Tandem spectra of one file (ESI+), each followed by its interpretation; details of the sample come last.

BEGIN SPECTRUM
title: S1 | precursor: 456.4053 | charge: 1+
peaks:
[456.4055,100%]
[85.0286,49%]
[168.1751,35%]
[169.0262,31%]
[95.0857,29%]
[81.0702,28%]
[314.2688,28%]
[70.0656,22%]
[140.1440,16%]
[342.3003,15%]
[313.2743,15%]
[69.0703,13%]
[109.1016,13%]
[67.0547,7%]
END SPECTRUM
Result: Fragments with one fitting formula: 168.1751 C11H22N+, 140.1440 C9H18N+, 109.1016 C8H13+, 95.0857 C7H11+, 85.0286 C4H5O2+, 81.0702 C6H9+, 70.0656 C4H8N+, 69.0703 C5H9+, 67.0547 C5H7+. Commonly read as 70.0656 (proline immonium), though other structures fit. Formula: undetermined. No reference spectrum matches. Elutes at 381 s.

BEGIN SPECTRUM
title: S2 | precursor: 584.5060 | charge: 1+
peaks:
[264.2690,100%] "C18H34N+"
[236.2376,39%] "C16H30N+"
[265.2723,25%]
[282.2796,23%] "C18H36NO+"
[60.0449,21%] "C2H6NO+"
[82.0654,8%] "C5H8N+"
[252.2689,8%] "C17H34N+"
[95.0857,8%] "C7H11+"
[81.0702,8%] "C6H9+"
[237.2412,7%]
[262.2533,7%] "C18H32N+"
[566.5510,7%]
[283.2832,6%]
[93.0700,6%] "C7H9+"
END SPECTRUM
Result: Likely the lipid Cer 38:5;O3 (C38H67NO4, [M+H-H2O]+). Elutes at 385 s.

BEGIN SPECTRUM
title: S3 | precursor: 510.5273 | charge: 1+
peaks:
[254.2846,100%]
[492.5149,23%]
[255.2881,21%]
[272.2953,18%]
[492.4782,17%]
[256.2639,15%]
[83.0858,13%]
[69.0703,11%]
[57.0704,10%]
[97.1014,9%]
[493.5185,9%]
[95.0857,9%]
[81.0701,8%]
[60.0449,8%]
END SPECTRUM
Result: Fragments with one fitting formula: 97.1014 C7H13+, 95.0857 C7H11+, 83.0858 C6H11+, 81.0701 C6H9+, 69.0703 C5H9+, 60.0449 C2H6NO+, 57.0704 C4H9+. Formula: undetermined. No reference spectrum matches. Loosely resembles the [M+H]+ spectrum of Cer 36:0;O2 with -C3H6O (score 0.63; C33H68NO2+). Elutes at 396 s.

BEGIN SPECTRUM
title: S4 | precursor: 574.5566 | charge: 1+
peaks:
[292.3004,100%] "C20H38N+"
[293.3037,22%]
[264.2690,19%] "C18H34N+"
[280.3003,11%] "C19H38N+"
[310.3109,10%] "C20H40NO+"
[82.0654,8%] "C5H8N+"
[265.2725,4%]
[81.0701,4%]
[95.0857,4%]
[60.0449,3%]
[177.0553,3%]
[252.2692,3%]
[67.0547,2%]
[83.0858,2%]
END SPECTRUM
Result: Tentatively the lipid Cer 38:2;O2 (C38H73NO3, [M+H-H2O]+). Elutes at 398 s.

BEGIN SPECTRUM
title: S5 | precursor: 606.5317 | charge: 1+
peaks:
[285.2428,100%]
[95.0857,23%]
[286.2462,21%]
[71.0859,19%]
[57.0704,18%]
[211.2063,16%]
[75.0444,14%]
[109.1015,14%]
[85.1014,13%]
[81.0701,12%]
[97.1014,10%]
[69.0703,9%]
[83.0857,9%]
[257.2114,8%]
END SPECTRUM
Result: Tentative formulas, best first: C34H72NO7+, score 0.62. If C34H72NO7+: main product ions: 285.2428 C17H33O3+, 257.2114 C15H29O3+, 211.2063 C14H27O+, 109.1015 C8H13+, 97.1014 C7H13+, 95.0857 C7H11+, 85.1014 C6H13+, 83.0857 C6H11+, 81.0701 C6H9+, 75.0444 C3H7O2+, 71.0859 C5H11+, 69.0703 C5H9+, 57.0704 C4H9+. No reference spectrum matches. Elutes at 399 s.

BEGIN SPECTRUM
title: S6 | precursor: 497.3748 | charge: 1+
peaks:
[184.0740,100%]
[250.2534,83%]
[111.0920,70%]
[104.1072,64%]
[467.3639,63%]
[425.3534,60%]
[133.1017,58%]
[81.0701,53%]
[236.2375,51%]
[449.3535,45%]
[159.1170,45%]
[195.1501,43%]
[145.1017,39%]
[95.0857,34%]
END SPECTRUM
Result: Neutral losses: CH2O to 467.3639. Fragments with one fitting formula: 159.1170 C12H15+, 145.1017 C11H13+, 133.1017 C10H13+, 111.0920 C6H11N2+, 104.1072 C5H14NO+, 95.0857 C7H11+, 81.0701 C6H9+. Commonly read as 104.1072 (choline), though other structures fit. Formula: undetermined. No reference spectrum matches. Elutes at 399 s.

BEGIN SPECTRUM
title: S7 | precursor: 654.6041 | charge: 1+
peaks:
[60.0449,100%] "C2H6NO+"
[282.2795,89%] "C18H36NO+"
[264.2689,48%] "C18H34N+"
[300.2903,26%] "C18H38NO2+"
[636.5928,20%] "C40H78NO4+ loss of H2O"
[95.0857,20%] "C7H11+"
[265.2530,17%] "C18H33O+"
[81.0701,14%] "C6H9+"
[86.0602,14%] "C4H8NO+"
[83.0857,13%] "C6H11+"
[283.2834,12%]
[637.5959,12%]
[109.1016,11%] "C8H13+"
[252.2691,11%] "C17H34N+"
END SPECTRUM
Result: Tentatively the lipid Cer 40:1;O4 (C40H79NO5, [M+H]+). Elutes at 400 s.

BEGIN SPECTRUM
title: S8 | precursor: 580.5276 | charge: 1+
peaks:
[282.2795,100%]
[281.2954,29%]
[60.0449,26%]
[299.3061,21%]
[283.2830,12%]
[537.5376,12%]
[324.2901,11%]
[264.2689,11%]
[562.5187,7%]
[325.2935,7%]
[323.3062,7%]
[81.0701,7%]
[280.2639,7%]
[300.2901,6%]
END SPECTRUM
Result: Fragments with one fitting formula: 81.0701 C6H9+, 60.0449 C2H6NO+. Formula: undetermined. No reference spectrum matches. Elutes at 403 s.

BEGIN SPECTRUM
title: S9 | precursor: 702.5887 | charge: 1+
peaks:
[522.5267,100%] "C34H68NO2+"
[284.2951,71%] "C18H38NO+"
[256.2638,55%] "C16H34NO+"
[266.2846,42%] "C18H36N+"
[523.5299,40%]
[60.0449,34%] "C2H6NO+"
[95.0857,24%] "C7H11+"
[540.5371,19%] "C34H70NO3+"
[81.0701,18%] "C6H9+"
[285.2984,14%]
[67.0546,12%] "C5H7+"
[302.3057,12%] "C18H40NO2+"
[109.1015,12%] "C8H13+"
[83.0857,11%] "C6H11+"
END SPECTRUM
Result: Tentatively the lipid HexCer 34:0;O2 (C40H79NO8, [M+H]+). A better scan would help confirm this. Elutes at 407 s.

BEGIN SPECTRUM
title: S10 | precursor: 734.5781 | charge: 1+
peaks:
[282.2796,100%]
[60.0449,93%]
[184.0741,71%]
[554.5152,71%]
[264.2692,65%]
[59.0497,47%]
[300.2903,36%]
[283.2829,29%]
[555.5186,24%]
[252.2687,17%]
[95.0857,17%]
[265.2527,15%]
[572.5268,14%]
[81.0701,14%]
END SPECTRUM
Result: Neutral losses: C6H10O5 to 572.5268, C6H12O6 to 554.5152. Fragments with one fitting formula: 95.0857 C7H11+, 81.0701 C6H9+, 60.0449 C2H6NO+, 59.0497 C3H7O+. Formula: undetermined. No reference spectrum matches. Elutes at 412 s.

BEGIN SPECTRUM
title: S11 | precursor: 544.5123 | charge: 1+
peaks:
[264.2690,100%] "C18H34N+"
[265.2724,19%]
[282.2794,11%] "C18H36NO+"
[252.2689,10%] "C17H34N+"
[82.0653,6%] "C5H8N+"
[262.2533,5%] "C18H32N+"
[95.0857,3%]
[81.0701,3%]
[67.0546,2%]
[93.0700,2%]
END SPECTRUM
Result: Tentatively the lipid Cer 36:3;O2 (C36H67NO3, [M+H-H2O]+). Elutes at 416 s.

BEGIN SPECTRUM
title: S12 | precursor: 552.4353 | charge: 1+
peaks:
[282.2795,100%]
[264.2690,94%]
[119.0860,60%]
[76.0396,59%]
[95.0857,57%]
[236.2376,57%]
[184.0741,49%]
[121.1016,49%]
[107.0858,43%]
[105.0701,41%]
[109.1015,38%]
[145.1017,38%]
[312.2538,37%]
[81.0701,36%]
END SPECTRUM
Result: Fragments with one fitting formula: 145.1017 C11H13+, 121.1016 C9H13+, 119.0860 C9H11+, 109.1015 C8H13+, 107.0858 C8H11+, 105.0701 C8H9+, 95.0857 C7H11+, 81.0701 C6H9+, 76.0396 C2H6NO2+. Formula: undetermined. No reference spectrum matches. Elutes at 420 s.

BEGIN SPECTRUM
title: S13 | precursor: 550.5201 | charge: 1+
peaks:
[250.2532,100%] "C17H32N+"
[278.2845,33%] "C19H36N+"
[264.2689,25%] "C18H34N+"
[251.2565,18%]
[238.2532,11%] "C16H32N+"
[268.2638,11%] "C17H34NO+"
[268.3001,9%] "C18H38N+"
[184.0740,9%]
[236.2375,9%] "C16H30N+"
[95.0856,8%] "C7H11+"
[282.2793,8%] "C18H36NO+"
[82.0653,8%] "C5H8N+"
[279.2879,7%]
[104.1072,5%] "C5H14NO+"
END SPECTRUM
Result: Likely formula C35H67NO3 ([M+H]+, ion C35H68NO3+). A better scan would help confirm this. Elutes at 425 s.

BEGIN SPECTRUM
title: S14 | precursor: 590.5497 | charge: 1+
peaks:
[60.0449,100%] "C2H6NO+"
[308.2951,42%] "C20H38NO+"
[264.2688,19%] "C18H34N+"
[292.3001,16%] "C20H38N+"
[265.2722,15%]
[309.2985,11%]
[95.0856,10%] "C7H11+"
[290.2845,10%] "C20H36N+"
[81.0701,9%] "C6H9+"
[69.0702,9%] "C5H9+"
[67.0546,8%] "C5H7+"
[326.3057,8%] "C20H40NO2+"
[291.2686,8%] "C20H35O+"
[324.2903,8%] "C20H38NO2+"
END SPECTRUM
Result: Ion formula probably C38H72NO3+. Elutes at 426 s.

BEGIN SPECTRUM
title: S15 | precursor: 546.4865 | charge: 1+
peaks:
[546.4883,100%] "C33H65NNaO3+ precursor"
[264.2688,51%] "C18H34N+"
[165.0915,13%] "C10H13O2+"
[265.2722,12%]
[236.2369,12%] "C16H30N+"
[237.2412,11%]
[250.2532,10%] "C17H32N+"
[292.3004,7%] "C20H38N+"
[252.2693,6%] "C17H34N+"
[429.3734,6%]
[81.0702,6%] "C6H9+"
[95.0857,5%] "C7H11+"
[282.2796,5%] "C18H36NO+"
[69.0703,3%] "C5H9+"
END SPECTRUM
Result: Tentatively the lipid Cer 33:1;O2 (C33H65NO3, [M+Na]+). This ion alone may not settle the call. Elutes at 429 s.

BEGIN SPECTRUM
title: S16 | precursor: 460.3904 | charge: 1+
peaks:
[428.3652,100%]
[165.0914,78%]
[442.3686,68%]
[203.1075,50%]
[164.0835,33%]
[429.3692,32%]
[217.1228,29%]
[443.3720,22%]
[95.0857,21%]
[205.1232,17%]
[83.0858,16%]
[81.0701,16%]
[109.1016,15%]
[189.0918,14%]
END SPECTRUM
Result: Neutral losses: CH4O to 428.3652. Fragments with one fitting formula: 109.1016 C8H13+, 95.0857 C7H11+, 83.0858 C6H11+, 81.0701 C6H9+. Formula: undetermined. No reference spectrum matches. Elutes at 429 s.

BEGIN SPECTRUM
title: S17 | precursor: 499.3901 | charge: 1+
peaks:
[458.3634,100%] "C29H48NO3+ loss of C2H3N"
[459.3668,37%]
[499.3898,18%] "C31H51N2O3+ precursor"
[95.0856,16%] "C7H11+"
[481.3795,10%] "C31H49N2O2+ loss of H2O"
[81.0701,10%] "C6H9+"
[109.1015,8%] "C8H13+"
[460.3767,8%]
[133.1017,7%] "C10H13+"
[83.0857,7%] "C6H11+"
[145.1017,6%] "C11H13+"
[131.0860,6%] "C10H11+"
[69.0702,6%] "C5H9+"
[159.1171,6%] "C12H15+"
END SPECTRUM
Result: Ion formula probably C31H51N2O3+. This ion alone may not settle the call. Elutes at 435 s.

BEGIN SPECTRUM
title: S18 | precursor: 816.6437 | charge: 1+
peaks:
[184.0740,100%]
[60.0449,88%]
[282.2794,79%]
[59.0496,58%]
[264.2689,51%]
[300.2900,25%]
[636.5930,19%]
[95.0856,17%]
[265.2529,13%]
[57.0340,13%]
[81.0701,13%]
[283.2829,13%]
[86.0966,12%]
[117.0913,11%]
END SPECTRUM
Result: Fragments with one fitting formula: 117.0913 C6H13O2+, 95.0856 C7H11+, 86.0966 C5H12N+, 81.0701 C6H9+, 60.0449 C2H6NO+, 59.0496 C3H7O+, 57.0340 C3H5O+. Formula: undetermined. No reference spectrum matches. Elutes at 444 s.

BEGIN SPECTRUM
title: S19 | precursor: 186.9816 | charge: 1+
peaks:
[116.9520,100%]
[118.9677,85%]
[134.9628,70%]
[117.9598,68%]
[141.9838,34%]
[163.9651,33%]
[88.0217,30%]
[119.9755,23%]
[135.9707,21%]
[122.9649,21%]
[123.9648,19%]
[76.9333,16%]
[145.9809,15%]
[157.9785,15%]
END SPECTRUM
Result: Reads as inorganic or metal-containing ion. Elutes at 445 s.

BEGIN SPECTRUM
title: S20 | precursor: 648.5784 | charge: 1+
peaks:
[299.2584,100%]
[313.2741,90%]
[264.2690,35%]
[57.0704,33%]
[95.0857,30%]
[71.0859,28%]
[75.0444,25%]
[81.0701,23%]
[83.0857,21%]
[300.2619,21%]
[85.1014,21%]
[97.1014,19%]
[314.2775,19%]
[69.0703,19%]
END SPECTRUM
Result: Tentative formulas, best first: C37H78NO7+, score 0.62. Top candidate: [M+NH4]+ of C37H74O7. If C37H78NO7+: fragment formulas: 313.2741 C19H37O3+, 299.2584 C18H35O3+, 264.2690 C18H34N+, 97.1014 C7H13+, 95.0857 C7H11+, 85.1014 C6H13+, 83.0857 C6H11+, 81.0701 C6H9+, 75.0444 C3H7O2+, 71.0859 C5H11+, 69.0703 C5H9+, 57.0704 C4H9+. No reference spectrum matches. Elutes at 447 s.

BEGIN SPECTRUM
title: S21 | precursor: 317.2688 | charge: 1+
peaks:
[95.0857,100%] "C7H11+"
[299.2584,89%] "C18H35O3+ loss of H2O"
[57.0704,82%] "C4H9+"
[81.0701,81%] "C6H9+"
[71.0859,77%] "C5H11+"
[69.0702,67%] "C5H9+"
[109.1015,53%] "C8H13+"
[85.1014,42%] "C6H13+"
[97.1014,41%] "C7H13+"
[83.0857,41%] "C6H11+"
[111.1171,41%] "C8H15+"
[123.1172,30%] "C9H15+"
[67.0546,23%] "C5H7+"
[137.1331,18%] "C10H17+"
END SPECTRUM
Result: Tentatively the lipid MG 15:0 (C18H36O4, [M+H]+). Elutes at 448 s.

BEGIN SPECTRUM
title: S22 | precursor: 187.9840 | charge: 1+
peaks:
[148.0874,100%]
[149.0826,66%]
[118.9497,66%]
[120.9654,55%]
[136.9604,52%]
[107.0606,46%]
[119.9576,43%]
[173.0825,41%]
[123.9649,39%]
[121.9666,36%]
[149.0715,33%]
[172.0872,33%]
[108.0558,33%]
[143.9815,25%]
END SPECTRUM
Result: Formula: undetermined. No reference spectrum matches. Elutes at 450 s.

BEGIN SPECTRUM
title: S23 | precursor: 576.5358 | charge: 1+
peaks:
[250.2533,100%] "C17H32N+"
[251.2566,19%]
[268.2638,13%] "C17H34NO+"
[238.2533,8%] "C16H32N+"
[82.0654,5%] "C5H8N+"
[264.2688,4%] "C18H34N+"
[81.0701,4%]
[95.0857,3%]
[558.5247,3%]
[278.2840,2%]
[69.0703,2%]
[67.0546,2%]
END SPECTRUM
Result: Tentatively the lipid Cer 37:2;O3 (C37H71NO4, [M+H-H2O]+). Elutes at 451 s.

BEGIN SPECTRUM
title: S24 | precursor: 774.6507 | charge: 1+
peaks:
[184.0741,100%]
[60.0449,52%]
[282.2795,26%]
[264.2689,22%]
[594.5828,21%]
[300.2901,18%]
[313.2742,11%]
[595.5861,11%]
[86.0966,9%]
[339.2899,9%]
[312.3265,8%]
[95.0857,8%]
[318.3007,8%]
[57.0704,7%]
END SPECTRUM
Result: Fragments with one fitting formula: 95.0857 C7H11+, 86.0966 C5H12N+, 60.0449 C2H6NO+, 57.0704 C4H9+. Formula: undetermined. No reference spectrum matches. Elutes at 458 s.

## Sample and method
Source: Mus musculus
Mass spectrometer: Q-Exactive
Study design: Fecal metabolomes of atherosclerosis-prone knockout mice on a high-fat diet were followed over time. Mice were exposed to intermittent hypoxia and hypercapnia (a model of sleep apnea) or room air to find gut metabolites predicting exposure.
Material: feces
Data set: assorted dataset
